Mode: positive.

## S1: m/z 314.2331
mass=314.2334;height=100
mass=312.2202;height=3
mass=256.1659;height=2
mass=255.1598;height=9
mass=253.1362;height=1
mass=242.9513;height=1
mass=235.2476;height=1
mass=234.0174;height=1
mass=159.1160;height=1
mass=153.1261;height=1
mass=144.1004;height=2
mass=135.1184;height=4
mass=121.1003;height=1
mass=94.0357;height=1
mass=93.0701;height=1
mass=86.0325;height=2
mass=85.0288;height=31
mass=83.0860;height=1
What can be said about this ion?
Ion formula C17H32NO4+; adduct and structure open. This scan alone may not settle the call. Retention 5.2 min.
Assigned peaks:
  m/z 85.0288 C4H5O2+
  m/z 255.1598 C14H23O4+
  m/z 314.2334 C17H32NO4+ precursor

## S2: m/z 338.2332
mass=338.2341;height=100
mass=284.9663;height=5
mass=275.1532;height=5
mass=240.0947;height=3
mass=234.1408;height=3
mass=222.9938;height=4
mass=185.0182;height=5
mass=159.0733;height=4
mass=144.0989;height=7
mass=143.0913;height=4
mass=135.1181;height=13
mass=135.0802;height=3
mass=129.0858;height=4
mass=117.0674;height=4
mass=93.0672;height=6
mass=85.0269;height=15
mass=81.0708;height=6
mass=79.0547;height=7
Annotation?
Best ion formula, uncertain: C19H32NO4+. Retention 5.2 min.

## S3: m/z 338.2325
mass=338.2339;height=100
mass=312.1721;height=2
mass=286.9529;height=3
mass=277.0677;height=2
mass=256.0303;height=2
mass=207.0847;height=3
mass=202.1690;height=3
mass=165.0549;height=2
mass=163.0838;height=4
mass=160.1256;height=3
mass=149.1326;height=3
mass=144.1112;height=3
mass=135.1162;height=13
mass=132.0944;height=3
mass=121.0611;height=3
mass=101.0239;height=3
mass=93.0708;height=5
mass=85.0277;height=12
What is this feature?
Best ion formula, uncertain: C19H32NO4+. Retention 5.2 min.
Assigned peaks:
  m/z 85.0277 C4H5O2+
  m/z 93.0708 C7H9+
  m/z 101.0239 C4H5O3+
  m/z 135.1162 C10H15+
  m/z 149.1326 C11H17+
  m/z 160.1256 C12H16+•
  m/z 165.0549 C9H9O3+
  m/z 338.2339 C19H32NO4+ precursor

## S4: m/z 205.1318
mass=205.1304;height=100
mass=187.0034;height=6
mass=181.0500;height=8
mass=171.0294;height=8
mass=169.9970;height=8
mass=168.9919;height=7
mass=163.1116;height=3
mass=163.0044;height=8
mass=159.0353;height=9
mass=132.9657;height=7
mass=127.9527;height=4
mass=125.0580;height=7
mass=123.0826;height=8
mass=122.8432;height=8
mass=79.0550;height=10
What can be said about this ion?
Best ion formula, uncertain: C10H18N2NaO+. This ion alone may not settle the call. Retention 5.2 min.

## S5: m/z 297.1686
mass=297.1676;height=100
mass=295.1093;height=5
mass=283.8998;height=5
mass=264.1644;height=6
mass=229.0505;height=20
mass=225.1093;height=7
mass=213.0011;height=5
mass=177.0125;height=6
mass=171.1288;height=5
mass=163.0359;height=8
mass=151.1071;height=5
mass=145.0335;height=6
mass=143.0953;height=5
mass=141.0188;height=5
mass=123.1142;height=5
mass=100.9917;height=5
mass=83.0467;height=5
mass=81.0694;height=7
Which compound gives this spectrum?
Low-mass fragments fit 151.1071 C5H15N2O3+, 141.0188 C6H5O4+, 81.0694 C6H9+. No formula scored well. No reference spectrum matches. Retention 5.2 min.

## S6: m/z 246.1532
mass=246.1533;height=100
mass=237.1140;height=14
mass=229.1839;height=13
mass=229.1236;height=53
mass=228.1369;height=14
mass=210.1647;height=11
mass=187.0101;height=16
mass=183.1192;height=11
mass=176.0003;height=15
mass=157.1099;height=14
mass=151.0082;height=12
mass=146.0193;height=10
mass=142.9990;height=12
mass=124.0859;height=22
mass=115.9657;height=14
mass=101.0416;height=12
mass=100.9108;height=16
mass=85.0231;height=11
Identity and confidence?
Best ion formula, uncertain: C12H24NO2S+. This scan alone may not settle the call. Retention 5.2 min.

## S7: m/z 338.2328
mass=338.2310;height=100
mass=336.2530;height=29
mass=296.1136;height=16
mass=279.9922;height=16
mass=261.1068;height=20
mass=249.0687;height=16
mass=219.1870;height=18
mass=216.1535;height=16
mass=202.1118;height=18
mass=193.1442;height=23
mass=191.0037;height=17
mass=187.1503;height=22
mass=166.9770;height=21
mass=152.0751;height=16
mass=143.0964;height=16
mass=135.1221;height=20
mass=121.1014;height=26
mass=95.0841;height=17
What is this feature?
Best ion formula, uncertain: C19H32NO4+. Some main peaks are unassigned, so the spectrum may be mixed. Retention 5.2 min.

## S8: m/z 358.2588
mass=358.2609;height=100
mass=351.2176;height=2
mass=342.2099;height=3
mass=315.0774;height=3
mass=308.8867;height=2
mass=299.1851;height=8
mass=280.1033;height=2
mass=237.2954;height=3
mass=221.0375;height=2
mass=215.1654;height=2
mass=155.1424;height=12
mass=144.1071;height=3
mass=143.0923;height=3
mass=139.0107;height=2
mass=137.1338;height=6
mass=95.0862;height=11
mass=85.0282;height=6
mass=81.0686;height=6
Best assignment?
Best ion formula, uncertain: C19H36NO5+. Retention 5.3 min.

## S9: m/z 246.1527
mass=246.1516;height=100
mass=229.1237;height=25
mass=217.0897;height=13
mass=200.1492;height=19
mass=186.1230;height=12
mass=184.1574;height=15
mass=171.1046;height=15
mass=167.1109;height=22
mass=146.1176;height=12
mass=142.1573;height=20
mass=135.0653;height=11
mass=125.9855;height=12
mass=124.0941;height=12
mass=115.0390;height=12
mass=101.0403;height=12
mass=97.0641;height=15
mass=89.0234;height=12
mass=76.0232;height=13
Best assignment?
Best ion formula, uncertain: C12H24NO2S+. This scan alone may not settle the call. Retention 5.3 min.

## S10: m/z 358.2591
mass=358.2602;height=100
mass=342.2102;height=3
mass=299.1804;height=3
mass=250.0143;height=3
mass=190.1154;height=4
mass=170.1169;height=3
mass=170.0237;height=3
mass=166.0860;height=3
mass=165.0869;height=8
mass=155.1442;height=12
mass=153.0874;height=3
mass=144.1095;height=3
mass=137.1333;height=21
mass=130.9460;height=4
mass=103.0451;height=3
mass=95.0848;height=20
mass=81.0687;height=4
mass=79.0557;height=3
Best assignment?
Best ion formula, uncertain: C19H36NO5+. Retention 5.3 min.

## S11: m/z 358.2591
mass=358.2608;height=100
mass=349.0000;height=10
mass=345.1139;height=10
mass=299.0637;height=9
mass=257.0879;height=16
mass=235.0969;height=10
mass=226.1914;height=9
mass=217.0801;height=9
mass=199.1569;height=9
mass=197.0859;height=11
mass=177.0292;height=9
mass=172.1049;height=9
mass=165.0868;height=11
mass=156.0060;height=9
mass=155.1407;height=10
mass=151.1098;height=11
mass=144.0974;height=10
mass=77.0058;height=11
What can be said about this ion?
Best ion formula, uncertain: C19H36NO5+. This scan alone may not settle the call. Retention 5.3 min.

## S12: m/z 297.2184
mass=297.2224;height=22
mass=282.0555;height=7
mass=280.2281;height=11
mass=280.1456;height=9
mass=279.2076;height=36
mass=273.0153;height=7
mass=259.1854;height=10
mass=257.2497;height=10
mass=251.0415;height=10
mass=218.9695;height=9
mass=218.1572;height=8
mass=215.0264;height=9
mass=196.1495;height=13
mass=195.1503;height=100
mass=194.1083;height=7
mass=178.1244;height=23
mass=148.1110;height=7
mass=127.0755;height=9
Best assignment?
Best ion formula, uncertain: C16H29N2O3+. This scan alone may not settle the call. Retention 5.3 min.

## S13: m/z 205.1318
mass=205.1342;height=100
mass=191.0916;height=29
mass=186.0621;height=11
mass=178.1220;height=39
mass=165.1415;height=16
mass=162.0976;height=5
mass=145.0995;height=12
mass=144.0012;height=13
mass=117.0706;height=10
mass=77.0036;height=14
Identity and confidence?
Losses from the precursor: HCN to 178.1220. No formula scored well. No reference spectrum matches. Retention 5.4 min.

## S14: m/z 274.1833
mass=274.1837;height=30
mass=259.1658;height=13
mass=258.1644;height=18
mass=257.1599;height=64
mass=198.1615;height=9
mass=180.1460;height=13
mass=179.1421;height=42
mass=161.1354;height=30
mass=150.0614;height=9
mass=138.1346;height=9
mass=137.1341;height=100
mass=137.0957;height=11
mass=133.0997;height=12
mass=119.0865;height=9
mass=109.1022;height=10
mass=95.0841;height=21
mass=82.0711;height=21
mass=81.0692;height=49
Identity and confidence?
Ion formula C14H28NO2S+; adduct and structure open. This scan alone may not settle the call. Retention 5.4 min.

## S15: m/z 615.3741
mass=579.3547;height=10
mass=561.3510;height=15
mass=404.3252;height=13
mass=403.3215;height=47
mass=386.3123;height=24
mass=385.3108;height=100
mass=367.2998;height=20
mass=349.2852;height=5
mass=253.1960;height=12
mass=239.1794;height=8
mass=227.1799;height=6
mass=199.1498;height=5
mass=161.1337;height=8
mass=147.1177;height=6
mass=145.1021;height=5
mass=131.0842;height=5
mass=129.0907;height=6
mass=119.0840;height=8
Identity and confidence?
Likely formula C32H54O11 ([M+H]+, ion C32H55O11+). Class: Steroids and steroid derivatives. Retention 5.4 min.
Assigned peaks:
  m/z 129.0907 C7H13O2+
  m/z 145.1021 C11H13+
  m/z 147.1177 C11H15+
  m/z 227.1799 C17H23+
  m/z 239.1794 C18H23+
  m/z 253.1960 C19H25+
  m/z 385.3108 C26H41O2+
  m/z 403.3215 C26H43O3+
  m/z 579.3547 C32H51O9+

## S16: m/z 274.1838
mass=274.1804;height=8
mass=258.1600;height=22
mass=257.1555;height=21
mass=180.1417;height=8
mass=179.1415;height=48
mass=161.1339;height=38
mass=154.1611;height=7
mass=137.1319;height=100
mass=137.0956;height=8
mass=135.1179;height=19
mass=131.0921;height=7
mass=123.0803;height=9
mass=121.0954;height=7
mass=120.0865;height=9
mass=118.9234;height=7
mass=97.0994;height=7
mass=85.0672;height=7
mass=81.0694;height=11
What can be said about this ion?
Ion formula C14H28NO2S+; adduct and structure open. This scan alone may not settle the call. Retention 5.4 min.

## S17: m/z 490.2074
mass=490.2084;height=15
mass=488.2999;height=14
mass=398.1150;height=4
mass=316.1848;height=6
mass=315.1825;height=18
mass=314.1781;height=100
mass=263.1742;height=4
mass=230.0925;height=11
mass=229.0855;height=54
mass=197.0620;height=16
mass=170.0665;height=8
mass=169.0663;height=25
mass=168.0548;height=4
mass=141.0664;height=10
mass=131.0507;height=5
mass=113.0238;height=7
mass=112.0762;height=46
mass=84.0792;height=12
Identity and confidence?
Best ion formula, uncertain: C25H32NO9+. This scan alone may not settle the call. Retention 5.5 min.

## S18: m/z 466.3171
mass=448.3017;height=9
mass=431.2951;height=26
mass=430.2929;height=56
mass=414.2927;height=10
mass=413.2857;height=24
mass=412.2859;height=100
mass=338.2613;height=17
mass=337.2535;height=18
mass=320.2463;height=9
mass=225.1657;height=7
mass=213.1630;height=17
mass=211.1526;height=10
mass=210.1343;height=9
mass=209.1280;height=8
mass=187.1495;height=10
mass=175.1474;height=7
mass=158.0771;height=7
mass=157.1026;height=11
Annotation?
Tentatively glycocholic acid, CC(CCC(=O)NCC(=O)O)C1CCC2C3C(O)CC4CC(O)CCC4(C)C3CC(O)C12C or a related isomer (C26H43NO6, [M+H]+). This scan alone may not settle the call. Retention 5.5 min.
Assigned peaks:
  m/z 175.1474 C13H19+
  m/z 210.1343 C8H20NO5+
  m/z 213.1630 C16H21+
  m/z 337.2535 C24H33O+
  m/z 338.2613 C24H34O+•
  m/z 412.2859 C26H38NO3+

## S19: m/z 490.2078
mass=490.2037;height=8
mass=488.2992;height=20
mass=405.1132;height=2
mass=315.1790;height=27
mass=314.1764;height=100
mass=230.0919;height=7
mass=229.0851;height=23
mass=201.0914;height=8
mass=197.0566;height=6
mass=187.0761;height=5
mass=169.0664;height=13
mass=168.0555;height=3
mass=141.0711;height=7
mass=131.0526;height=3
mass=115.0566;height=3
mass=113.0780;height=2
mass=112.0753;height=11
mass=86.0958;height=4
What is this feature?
Likely formula C25H31NO9 ([M+H]+, ion C25H32NO9+). Retention 5.5 min.
Assigned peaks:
  m/z 86.0958 C5H12N+
  m/z 112.0753 C6H10NO+
  m/z 187.0761 C12H11O2+
  m/z 201.0914 C13H13O2+
  m/z 229.0851 C14H13O3+
  m/z 314.1764 C19H24NO3+
  m/z 490.2037 C25H32NO9+ precursor
Candidates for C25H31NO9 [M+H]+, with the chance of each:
  COc1cc(C=CC=CC=CC(=O)N2CCCCC2)ccc1OC1OC(C(=O)O)C(O)C(O)C1O (in silico): 0.15
  not listed: 0.85

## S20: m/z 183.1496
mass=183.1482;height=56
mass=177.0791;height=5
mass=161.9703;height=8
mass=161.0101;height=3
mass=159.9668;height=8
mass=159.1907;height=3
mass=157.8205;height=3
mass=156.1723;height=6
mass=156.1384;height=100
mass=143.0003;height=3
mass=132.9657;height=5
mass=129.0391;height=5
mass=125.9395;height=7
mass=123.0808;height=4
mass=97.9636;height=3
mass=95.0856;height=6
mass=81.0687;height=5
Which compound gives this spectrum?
Best ion formula, uncertain: C10H19N2O+. Retention 5.5 min.
Assigned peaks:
  m/z 95.0856 C7H11+
  m/z 156.1384 C9H18NO+
  m/z 183.1482 C10H19N2O+ precursor

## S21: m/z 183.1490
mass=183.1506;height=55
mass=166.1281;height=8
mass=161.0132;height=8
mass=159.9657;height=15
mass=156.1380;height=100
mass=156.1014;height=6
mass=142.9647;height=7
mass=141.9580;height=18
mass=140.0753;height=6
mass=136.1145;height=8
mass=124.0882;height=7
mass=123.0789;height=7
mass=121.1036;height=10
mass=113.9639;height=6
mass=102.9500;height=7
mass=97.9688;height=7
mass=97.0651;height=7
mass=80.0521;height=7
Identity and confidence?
Likely formula C10H18N2O ([M+H]+, ion C10H19N2O+). This scan alone may not settle the call. Retention 5.5 min.
Assigned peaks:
  m/z 97.0651 C6H9O+
  m/z 156.1380 C9H18NO+
  m/z 183.1506 C10H19N2O+ precursor

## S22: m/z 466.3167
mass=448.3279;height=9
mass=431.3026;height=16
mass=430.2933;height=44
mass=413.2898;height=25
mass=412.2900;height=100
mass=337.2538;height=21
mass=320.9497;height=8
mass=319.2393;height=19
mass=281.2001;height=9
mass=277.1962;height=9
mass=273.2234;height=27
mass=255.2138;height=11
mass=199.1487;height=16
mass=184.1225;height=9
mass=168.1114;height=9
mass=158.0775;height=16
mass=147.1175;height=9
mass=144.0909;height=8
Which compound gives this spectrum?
Ion formula C26H44NO6+; adduct and structure open. Retention 5.5 min.

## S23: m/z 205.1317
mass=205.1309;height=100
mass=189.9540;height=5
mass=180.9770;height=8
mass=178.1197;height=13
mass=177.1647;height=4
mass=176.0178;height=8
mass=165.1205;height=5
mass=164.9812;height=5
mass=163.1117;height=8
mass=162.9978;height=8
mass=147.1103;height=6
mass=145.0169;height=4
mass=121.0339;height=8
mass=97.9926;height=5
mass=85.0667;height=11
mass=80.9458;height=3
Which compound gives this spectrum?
Ion formula C10H18N2NaO+; adduct and structure open. This ion alone may not settle the call. Retention 5.5 min.

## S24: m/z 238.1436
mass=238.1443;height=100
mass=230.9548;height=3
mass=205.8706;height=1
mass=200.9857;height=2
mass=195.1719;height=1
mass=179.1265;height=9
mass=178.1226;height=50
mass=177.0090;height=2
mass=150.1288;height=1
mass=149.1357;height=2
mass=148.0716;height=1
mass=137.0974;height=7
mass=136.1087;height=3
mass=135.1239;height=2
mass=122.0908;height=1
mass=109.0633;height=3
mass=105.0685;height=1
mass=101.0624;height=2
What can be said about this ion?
Likely formula C13H19NO3 ([M+H]+, ion C13H20NO3+). This scan alone may not settle the call. Retention 5.5 min.
Assigned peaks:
  m/z 178.1226 C11H16NO+
  m/z 238.1443 C13H20NO3+ precursor

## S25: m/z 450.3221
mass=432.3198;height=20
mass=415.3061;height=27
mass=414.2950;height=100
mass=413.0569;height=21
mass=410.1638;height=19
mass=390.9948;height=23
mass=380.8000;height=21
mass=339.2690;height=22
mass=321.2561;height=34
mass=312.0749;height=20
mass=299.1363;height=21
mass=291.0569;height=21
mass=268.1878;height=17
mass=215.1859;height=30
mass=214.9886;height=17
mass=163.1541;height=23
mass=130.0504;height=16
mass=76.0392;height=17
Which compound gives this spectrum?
Best ion formula, uncertain: C26H44NO5+. Some main peaks are unassigned, so the spectrum may be mixed. Retention 5.6 min.

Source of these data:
Organism or sample type: Homo sapiens
Instrument: maXis 4G
Preparation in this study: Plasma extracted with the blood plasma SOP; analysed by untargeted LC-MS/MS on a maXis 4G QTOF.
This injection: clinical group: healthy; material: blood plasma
Data set: Nobel twin study blood plasma
